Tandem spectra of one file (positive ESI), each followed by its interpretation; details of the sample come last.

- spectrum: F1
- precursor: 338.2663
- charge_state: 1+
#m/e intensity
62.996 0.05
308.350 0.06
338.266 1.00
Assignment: The ion is C18H37NNaO3+. This ion alone may not settle the call. RT 143 s.

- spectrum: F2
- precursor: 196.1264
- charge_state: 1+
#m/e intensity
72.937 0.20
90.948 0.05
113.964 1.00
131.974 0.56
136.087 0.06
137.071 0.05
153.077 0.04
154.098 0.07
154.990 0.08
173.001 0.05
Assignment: Unknown. RT 348 s.

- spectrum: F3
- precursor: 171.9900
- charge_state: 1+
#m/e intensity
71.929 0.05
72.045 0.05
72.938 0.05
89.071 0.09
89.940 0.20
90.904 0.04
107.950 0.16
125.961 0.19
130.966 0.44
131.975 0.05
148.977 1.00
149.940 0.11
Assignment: Reads as inorganic or metal-containing ion. Confidence 0.80. RT 429 s.

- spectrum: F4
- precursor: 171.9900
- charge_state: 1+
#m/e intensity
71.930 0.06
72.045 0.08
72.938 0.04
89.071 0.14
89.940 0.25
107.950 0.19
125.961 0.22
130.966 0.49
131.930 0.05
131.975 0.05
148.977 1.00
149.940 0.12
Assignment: Reads as inorganic or metal-containing ion. Confidence 0.80. RT 487 s.

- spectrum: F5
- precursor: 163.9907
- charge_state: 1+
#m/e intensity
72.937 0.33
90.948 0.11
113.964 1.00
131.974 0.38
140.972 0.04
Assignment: Reads as inorganic or metal-containing ion. Confidence 0.80. RT 620 s.

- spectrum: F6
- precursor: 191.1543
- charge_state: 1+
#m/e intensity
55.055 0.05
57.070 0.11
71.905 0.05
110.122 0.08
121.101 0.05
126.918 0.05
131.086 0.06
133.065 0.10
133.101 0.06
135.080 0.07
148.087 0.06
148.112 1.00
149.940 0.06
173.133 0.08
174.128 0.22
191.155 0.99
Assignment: Ion C12H19N2+, likely [M+H]+ of C12H18N2; structure open. Confidence 0.89. RT 621 s.
Peaks:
  m/z 191.155 C12H19N2+ (precursor)
  m/z 174.128 C12H16N+ loss of NH3
  m/z 148.112 C10H14N+ loss of C2H5N
  m/z 133.101 C10H13+ loss of C2H6N2
  m/z 131.086 C10H11+ loss of C2H8N2
  m/z 121.101 C9H13+ loss of C3H6N2
  m/z 57.070 C4H9+
  m/z 55.055 C4H7+

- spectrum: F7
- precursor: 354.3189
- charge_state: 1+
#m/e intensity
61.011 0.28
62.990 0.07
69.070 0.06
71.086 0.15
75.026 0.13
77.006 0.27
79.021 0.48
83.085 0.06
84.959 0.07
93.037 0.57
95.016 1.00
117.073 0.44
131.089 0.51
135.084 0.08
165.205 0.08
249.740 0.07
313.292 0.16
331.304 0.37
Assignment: No confident match or formula. RT 636 s.

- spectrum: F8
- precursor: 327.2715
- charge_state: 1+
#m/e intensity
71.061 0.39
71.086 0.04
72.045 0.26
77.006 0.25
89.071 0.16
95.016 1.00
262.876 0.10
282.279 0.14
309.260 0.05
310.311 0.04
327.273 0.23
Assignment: Not annotated. RT 640 s.

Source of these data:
Acquired on: Q Exactive
Run type: blank
Method: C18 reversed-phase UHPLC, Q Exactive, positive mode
Data set: SEED - Rat Cecum
